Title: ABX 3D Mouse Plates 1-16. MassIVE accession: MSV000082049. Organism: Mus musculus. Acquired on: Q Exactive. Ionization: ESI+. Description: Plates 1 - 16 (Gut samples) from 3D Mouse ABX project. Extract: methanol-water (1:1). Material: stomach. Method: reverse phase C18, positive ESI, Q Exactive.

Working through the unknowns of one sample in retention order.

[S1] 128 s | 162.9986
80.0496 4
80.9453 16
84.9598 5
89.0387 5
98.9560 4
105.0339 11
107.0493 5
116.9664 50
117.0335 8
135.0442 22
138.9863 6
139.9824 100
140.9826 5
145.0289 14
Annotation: Likely inorganic or metal-containing ion. (p = 0.80)

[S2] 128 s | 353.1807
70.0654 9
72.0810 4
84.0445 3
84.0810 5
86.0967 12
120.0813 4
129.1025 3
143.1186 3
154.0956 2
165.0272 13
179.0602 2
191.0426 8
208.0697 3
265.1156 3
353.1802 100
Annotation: Small ions: 143.1186 C7H15N2O+, 129.1025 C6H13N2O+, 120.0813 C8H10N+, 86.0967 C5H12N+, 84.0810 C5H10N+, 84.0445 C4H6NO+, 72.0810 C4H10N+, 70.0654 C4H8N+. Possible markers: 120.0813 (phenylalanine immonium), 86.0967 (leucine or isoleucine immonium), 84.0810 (lysine or pipecolate immonium).

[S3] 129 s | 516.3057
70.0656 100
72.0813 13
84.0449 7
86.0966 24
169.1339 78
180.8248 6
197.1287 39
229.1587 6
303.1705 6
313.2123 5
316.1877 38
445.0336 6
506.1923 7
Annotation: Ion C23H42N5O8+, likely [M+H]+ of C23H41N5O8; structure open. Class: Polypeptides. This scan alone may not settle the call. (p = 0.82).
Assigned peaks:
70.0656 C4H8N+
72.0813 C4H10N+
84.0449 C4H6NO+
86.0966 C5H12N+
169.1339 C9H17N2O+
197.1287 C10H17N2O2+
229.1587 C16H21O+
313.2123 C16H29N2O4+
316.1877 C14H26N3O5+

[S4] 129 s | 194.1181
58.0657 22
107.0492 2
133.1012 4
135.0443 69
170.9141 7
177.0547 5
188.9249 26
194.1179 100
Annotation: Tentatively (4-carboxyphenyl)methyl-trimethylazanium, C[N+](C)(C)Cc1ccc(C(=O)O)cc1 or a related isomer (C11H16NO2, [M]+). Class: Benzene and substituted derivatives. (p = 0.51).
Assigned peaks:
58.0657 C3H8N+
133.1012 C10H13+ (loss of CH3NO2)
135.0443 C8H7O2+ (loss of C3H9N)
194.1179 C11H16NO2+ (precursor)
Candidates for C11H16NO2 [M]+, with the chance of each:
(4-carboxyphenyl)methyl-trimethylazanium, C[N+](C)(C)Cc1ccc(C(=O)O)cc1 (43%)
(3-carboxyphenyl)methyl-trimethylazanium, C[N+](C)(C)Cc1cccc(C(=O)O)c1 (3%)
other (54%)

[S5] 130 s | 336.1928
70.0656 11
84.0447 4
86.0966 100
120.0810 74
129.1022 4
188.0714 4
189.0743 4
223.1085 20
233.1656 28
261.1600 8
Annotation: Tentatively Leu-Phe-Gly, CC(C)CC(N)C(=O)NC(Cc1ccccc1)C(=O)NCC(=O)O or a related isomer (C17H25N3O4, [M+H]+). Class: Polypeptides. (p = 0.52).
Assigned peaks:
70.0656 C4H8N+
86.0966 C5H12N+
120.0810 C8H10N+
129.1022 C6H13N2O+
223.1085 C11H15N2O3+
233.1656 C14H21N2O+
261.1600 C15H21N2O2+ (loss of C2H5NO2)
Candidates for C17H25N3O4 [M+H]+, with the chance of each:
Leu-Phe-Gly, CC(C)CC(N)C(=O)NC(Cc1ccccc1)C(=O)NCC(=O)O (38%)
Ile-Phe-Gly, CCC(C)C(N)C(=O)NC(Cc1ccccc1)C(=O)NCC(=O)O (7%)
other (55%)

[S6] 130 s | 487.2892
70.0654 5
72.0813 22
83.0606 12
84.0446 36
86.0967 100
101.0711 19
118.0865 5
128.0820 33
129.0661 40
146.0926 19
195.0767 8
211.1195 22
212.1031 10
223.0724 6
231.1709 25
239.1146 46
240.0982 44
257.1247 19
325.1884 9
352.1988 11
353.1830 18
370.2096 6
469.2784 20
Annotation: Ion C21H39N6O7+, likely [M+H]+ of C21H38N6O7; structure open. Class: Polypeptides. (p = 0.89).
Assigned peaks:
70.0654 C4H8N+
72.0813 C4H10N+
83.0606 C4H7N2+
84.0446 C4H6NO+
86.0967 C5H12N+
101.0711 C4H9N2O+
118.0865 C5H12NO2+
128.0820 C5H10N3O+
129.0661 C5H9N2O2+
146.0926 C5H12N3O2+
195.0767 C9H11N2O3+
211.1195 C9H15N4O2+
212.1031 C9H14N3O3+
231.1709 C11H23N2O3+
239.1146 C10H15N4O3+
240.0982 C10H14N3O4+
257.1247 C10H17N4O4+
325.1884 C15H25N4O4+
352.1988 C16H26N5O4+
353.1830 C16H25N4O5+
370.2096 C16H28N5O5+
469.2784 C21H37N6O6+ (loss of H2O)
Candidates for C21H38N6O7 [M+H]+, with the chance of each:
CC(C)CC(NC(=O)C(CCC(N)=O)NC(=O)C(N)CCC(N)=O)C(=O)NC(C(=O)O)C(C)C (in silico) (12%)
other (88%)

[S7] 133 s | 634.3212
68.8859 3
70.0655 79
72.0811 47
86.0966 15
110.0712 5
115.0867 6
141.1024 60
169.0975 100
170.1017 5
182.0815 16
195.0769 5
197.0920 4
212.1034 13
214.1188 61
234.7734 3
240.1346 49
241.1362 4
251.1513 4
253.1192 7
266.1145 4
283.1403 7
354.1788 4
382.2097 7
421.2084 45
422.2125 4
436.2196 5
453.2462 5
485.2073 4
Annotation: Ion C29H44N7O9+, likely [M+H]+ of C29H43N7O9; structure open. Class: Polypeptides. (p = 0.89).
Assigned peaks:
70.0655 C4H8N+
72.0811 C4H10N+
86.0966 C5H12N+
110.0712 C5H8N3+
115.0867 C5H11N2O+
141.1024 C7H13N2O+
169.0975 C8H13N2O2+
182.0815 C9H12NO3+
195.0769 C9H11N2O3+
197.0920 C9H13N2O3+
212.1034 C9H14N3O3+
214.1188 C9H16N3O3+
240.1346 C11H18N3O3+
421.2084 C20H29N4O6+
436.2196 C20H30N5O6+
453.2462 C20H33N6O6+
Candidates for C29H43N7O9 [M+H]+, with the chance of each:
CC(NC(=O)C(C)NC(=O)C1CCCN1C(=O)C(CC(N)=O)NC(=O)C(N)C(C)C)C(=O)NC(Cc1ccc(O)cc1)C(=O)O (in silico) (17%)
other (83%)

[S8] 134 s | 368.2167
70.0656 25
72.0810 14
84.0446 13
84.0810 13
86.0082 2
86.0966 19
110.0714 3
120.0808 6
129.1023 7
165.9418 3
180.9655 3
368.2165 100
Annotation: Small ions: 120.0808 C8H10N+, 110.0714 C5H8N3+, 86.0966 C5H12N+, 84.0810 C5H10N+, 84.0446 C4H6NO+, 72.0810 C4H10N+, 70.0656 C4H8N+. Possible markers: 120.0808 (phenylalanine immonium), 86.0966 (leucine or isoleucine immonium), 84.0810 (lysine or pipecolate immonium).

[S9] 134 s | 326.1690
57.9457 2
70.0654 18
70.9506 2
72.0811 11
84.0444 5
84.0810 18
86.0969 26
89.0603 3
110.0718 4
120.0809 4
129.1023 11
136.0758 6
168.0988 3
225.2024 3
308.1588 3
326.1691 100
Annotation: Ion C13H25N3NaO5+, likely [M+Na]+ of C13H25N3O5; structure open. Class: Polypeptides. This ion alone may not settle the call. (p = 0.88).
Assigned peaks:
70.0654 C4H8N+
72.0811 C4H10N+
84.0444 C4H6NO+
84.0810 C5H10N+
86.0969 C5H12N+
89.0603 C4H9O2+
110.0718 C5H8N3+
120.0809 C8H10N+
129.1023 C6H13N2O+
136.0758 C8H10NO+
168.0988 C4H14N3O4+
308.1588 C13H23N3NaO4+ (loss of H2O)
326.1691 C13H25N3NaO5+ (precursor)

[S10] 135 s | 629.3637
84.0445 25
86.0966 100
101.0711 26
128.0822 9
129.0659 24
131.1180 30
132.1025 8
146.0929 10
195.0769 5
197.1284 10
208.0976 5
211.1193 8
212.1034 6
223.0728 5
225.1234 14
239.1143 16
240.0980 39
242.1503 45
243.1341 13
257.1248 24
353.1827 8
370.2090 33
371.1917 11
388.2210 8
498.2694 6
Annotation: Ion C27H49N8O9+, likely [M+H]+ of C27H48N8O9; structure open. Class: Polypeptides. (p = 0.88).
Assigned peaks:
84.0445 C4H6NO+
86.0966 C5H12N+
101.0711 C4H9N2O+
128.0822 C5H10N3O+
129.0659 C5H9N2O2+
131.1180 C6H15N2O+
132.1025 C6H14NO2+
146.0929 C5H12N3O2+
195.0769 C9H11N2O3+
197.1284 C10H17N2O2+
208.0976 C11H14NO3+
211.1193 C9H15N4O2+
212.1034 C9H14N3O3+
225.1234 C11H17N2O3+
239.1143 C10H15N4O3+
240.0980 C10H14N3O4+
242.1503 C11H20N3O3+
243.1341 C11H19N2O4+

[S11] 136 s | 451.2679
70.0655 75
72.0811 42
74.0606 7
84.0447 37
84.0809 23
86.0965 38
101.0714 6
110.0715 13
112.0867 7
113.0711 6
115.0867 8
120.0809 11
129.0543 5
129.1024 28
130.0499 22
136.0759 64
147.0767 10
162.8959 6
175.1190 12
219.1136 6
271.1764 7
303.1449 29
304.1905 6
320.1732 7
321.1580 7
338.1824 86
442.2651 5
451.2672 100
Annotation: Tentatively tyrosylisoleucylarginine, CCC(C)C(NC(=O)C(N)Cc1ccc(O)cc1)C(=O)NC(CCCN=C(N)N)C(=O)O or a related isomer (C21H34N6O5, [M+H]+). Class: Polypeptides. (p = 0.52).
Assigned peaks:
70.0655 C4H8N+
72.0811 C4H10N+
74.0606 C3H8NO+
84.0447 C4H6NO+
84.0809 C5H10N+
86.0965 C5H12N+
101.0714 C4H9N2O+
110.0715 C5H8N3+
112.0867 C5H10N3+
113.0711 C5H9N2O+
115.0867 C5H11N2O+
120.0809 C8H10N+
129.0543 C6H9O3+
129.1024 C6H13N2O+
130.0499 C5H8NO3+
136.0759 C8H10NO+
147.0767 C5H11N2O3+
175.1190 C6H15N4O2+
219.1136 C12H15N2O2+
271.1764 C12H23N4O3+
303.1449 C15H19N4O3+
304.1905 C18H26NO3+
320.1732 C15H22N5O3+
338.1824 C15H24N5O4+
451.2672 C21H35N6O5+ (precursor)

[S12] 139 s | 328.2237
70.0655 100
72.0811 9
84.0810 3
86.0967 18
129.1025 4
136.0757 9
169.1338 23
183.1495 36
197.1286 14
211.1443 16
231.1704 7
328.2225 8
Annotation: Tentatively CCC(C)C(NC(=O)C1CCCN1C(=O)C(N)C(C)C)C(=O)O or a related isomer (C16H29N3O4, [M+H]+). (p = 0.52).
Assigned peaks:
70.0655 C4H8N+
72.0811 C4H10N+
86.0967 C5H12N+
136.0757 C8H10NO+
169.1338 C9H17N2O+
183.1495 C10H19N2O+
197.1286 C10H17N2O2+
211.1443 C11H19N2O2+
231.1704 C11H23N2O3+ (loss of C5H7NO)
328.2225 C16H30N3O4+ (precursor)
Candidates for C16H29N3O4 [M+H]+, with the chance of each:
Ile-Pro-Val, CCC(C)C(N)C(=O)N1CCCC1C(=O)NC(C(=O)O)C(C)C (28%)
Leu-Pro-Val, CC(C)CC(N)C(=O)N1CCCC1C(=O)NC(C(=O)O)C(C)C (10%)
CCC(C)C(NC(=O)C1CCCN1C(=O)C(N)C(C)C)C(=O)O (3%)
other (59%)

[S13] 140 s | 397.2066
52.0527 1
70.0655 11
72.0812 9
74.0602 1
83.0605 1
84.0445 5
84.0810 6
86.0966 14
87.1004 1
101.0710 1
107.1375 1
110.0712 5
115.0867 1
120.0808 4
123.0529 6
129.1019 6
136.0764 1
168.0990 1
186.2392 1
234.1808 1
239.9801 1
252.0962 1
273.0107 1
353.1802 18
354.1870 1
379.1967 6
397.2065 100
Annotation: Tentative composition C16H30N4NaO6+. (p = 0.62).
Assigned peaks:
70.0655 C4H8N+
72.0812 C4H10N+
74.0602 C3H8NO+
84.0445 C4H6NO+
84.0810 C5H10N+
86.0966 C5H12N+
101.0710 C4H9N2O+
110.0712 C5H8N3+
115.0867 C5H11N2O+
120.0808 C8H10N+
123.0529 C4H8N2NaO+
129.1019 C6H13N2O+
136.0764 C8H10NO+
234.1808 C10H24N3O3+
252.0962 C9H15N3NaO4+
353.1802 C14H26N4NaO5+ (loss of C2H4O)
379.1967 C16H28N4NaO5+ (loss of H2O)
397.2065 C16H30N4NaO6+ (precursor)

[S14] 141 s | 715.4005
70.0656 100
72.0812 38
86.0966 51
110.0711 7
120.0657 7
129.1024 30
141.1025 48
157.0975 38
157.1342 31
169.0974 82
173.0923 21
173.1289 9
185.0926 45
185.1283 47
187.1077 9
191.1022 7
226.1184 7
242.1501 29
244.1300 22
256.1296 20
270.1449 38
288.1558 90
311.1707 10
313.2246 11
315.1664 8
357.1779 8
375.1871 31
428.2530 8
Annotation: Tentative composition C31H55N8O11+. (p = 0.69).
Assigned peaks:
70.0656 C4H8N+
72.0812 C4H10N+
86.0966 C5H12N+
110.0711 C5H8N3+
120.0657 C4H10NO3+
129.1024 C6H13N2O+
141.1025 C7H13N2O+
157.0975 C7H13N2O2+
157.1342 C8H17N2O+
169.0974 C8H13N2O2+
173.0923 C7H13N2O3+
173.1289 C8H17N2O2+
185.0926 C8H13N2O3+
185.1283 C9H17N2O2+
187.1077 C8H15N2O3+
191.1022 C7H15N2O4+
226.1184 C10H16N3O3+
242.1501 C11H20N3O3+
256.1296 C11H18N3O4+
270.1449 C12H20N3O4+
313.2246 C15H29N4O3+
Candidates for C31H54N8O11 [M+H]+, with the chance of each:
CC(C)CC(N)C(=O)NC(C)C(=O)NCC(=O)NC(C(=O)NC(CO)C(=O)N1CCCC1C(=O)NC(C)C(=O)NC(C(=O)O)C(C)O)C(C)C (in silico) (12%)
other (88%)

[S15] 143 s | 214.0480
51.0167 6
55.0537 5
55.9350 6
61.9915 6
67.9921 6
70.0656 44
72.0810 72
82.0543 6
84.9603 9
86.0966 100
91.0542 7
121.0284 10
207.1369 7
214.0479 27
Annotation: Tentative composition C10H9NNaO3+. This spectrum alone may not be enough to confirm it. Some main peaks are unassigned, so the spectrum may be mixed.

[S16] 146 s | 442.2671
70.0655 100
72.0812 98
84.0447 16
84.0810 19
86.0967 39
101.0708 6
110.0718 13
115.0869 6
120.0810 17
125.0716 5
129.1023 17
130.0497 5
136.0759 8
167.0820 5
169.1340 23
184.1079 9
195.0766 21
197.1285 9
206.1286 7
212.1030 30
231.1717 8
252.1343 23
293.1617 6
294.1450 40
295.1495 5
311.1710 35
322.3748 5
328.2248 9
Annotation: Tentative composition C20H36N5O6+. This ion alone may not settle the call. (p = 0.74).
Assigned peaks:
70.0655 C4H8N+
72.0812 C4H10N+
84.0447 C4H6NO+
84.0810 C5H10N+
86.0967 C5H12N+
101.0708 C4H9N2O+
110.0718 C5H8N3+
115.0869 C5H11N2O+
120.0810 C8H10N+
125.0716 C6H9N2O+
129.1023 C6H13N2O+
130.0497 C5H8NO3+
136.0759 C8H10NO+
167.0820 C8H11N2O2+
169.1340 C9H17N2O+
184.1079 C8H14N3O2+
195.0766 C9H11N2O3+
197.1285 C10H17N2O2+
206.1286 C11H16N3O+
212.1030 C9H14N3O3+
231.1717 C11H23N2O3+
252.1343 C12H18N3O3+
293.1617 C14H21N4O3+
294.1450 C14H20N3O4+
311.1710 C14H23N4O4+

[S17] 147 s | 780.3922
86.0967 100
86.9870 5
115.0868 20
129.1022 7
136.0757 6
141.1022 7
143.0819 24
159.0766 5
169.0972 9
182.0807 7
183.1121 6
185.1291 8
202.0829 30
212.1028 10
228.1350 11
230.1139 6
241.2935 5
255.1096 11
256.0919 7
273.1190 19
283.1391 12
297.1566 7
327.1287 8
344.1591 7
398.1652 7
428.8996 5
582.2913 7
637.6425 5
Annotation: Tentative composition C34H54N9O12+. (p = 0.58).
Assigned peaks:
86.0967 C5H12N+
115.0868 C5H11N2O+
129.1022 C6H13N2O+
136.0757 C8H10NO+
141.1022 C7H13N2O+
143.0819 C6H11N2O2+
159.0766 C6H11N2O3+
169.0972 C8H13N2O2+
182.0807 C9H12NO3+
185.1291 C9H17N2O2+
212.1028 C9H14N3O3+
228.1350 C10H18N3O3+
230.1139 C9H16N3O4+
283.1391 C11H23O8+
327.1287 C12H23O10+
344.1591 C14H18N9O2+

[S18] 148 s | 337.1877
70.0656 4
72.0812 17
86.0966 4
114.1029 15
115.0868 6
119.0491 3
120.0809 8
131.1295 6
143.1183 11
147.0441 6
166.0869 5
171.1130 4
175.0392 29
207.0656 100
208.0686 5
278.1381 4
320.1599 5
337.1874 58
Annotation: Likely Sinapoylagmatine, COc1cc(C=CC(=O)NCCCCN=C(N)N)cc(OC)c1O or a close isomer (C16H24N4O4, [M+H]+). Class: Cinnamic acids and derivatives. (p = 0.90).
Assigned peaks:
70.0656 C4H8N+
72.0812 C4H10N+
114.1029 C5H12N3+
115.0868 C5H11N2O+
120.0809 C8H10N+
131.1295 C5H15N4+
143.1183 C7H15N2O+
147.0441 C9H7O2+
166.0869 C9H12NO2+
175.0392 C10H7O3+
207.0656 C11H11O4+
320.1599 C16H22N3O4+ (loss of NH3)
337.1874 C16H25N4O4+ (precursor)
Candidates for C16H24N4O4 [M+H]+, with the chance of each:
Sinapoylagmatine, COc1cc(C=CC(=O)NCCCCN=C(N)N)cc(OC)c1O (33%)
other (67%)

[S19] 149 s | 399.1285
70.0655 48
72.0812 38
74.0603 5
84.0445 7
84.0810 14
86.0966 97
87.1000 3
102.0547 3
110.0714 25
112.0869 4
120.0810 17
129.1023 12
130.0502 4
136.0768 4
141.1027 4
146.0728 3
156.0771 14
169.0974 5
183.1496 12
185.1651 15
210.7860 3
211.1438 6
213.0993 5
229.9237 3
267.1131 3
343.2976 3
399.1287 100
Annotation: Likely Riboflavin, Cc1cc2nc3c(=O)[nH]c(=O)nc-3n(CC(O)C(O)C(O)CO)c2cc1C (C17H20N4O6, [M+Na]+). (p = 0.74).
Assigned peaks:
70.0655 C4H8N+
72.0812 C4H10N+
74.0603 C3H8NO+
84.0445 C4H6NO+
84.0810 C5H10N+
86.0966 C5H12N+
110.0714 C5H8N3+
112.0869 C5H10N3+
120.0810 C8H10N+
129.1023 C6H13N2O+
141.1027 C7H13N2O+
156.0771 C6H10N3O2+
169.0974 C8H13N2O2+
399.1287 C17H20N4NaO6+ (precursor)
Candidates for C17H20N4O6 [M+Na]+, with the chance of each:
Riboflavin, Cc1cc2nc3c(=O)[nH]c(=O)nc-3n(CC(O)C(O)C(O)CO)c2cc1C (74%)
other (26%)
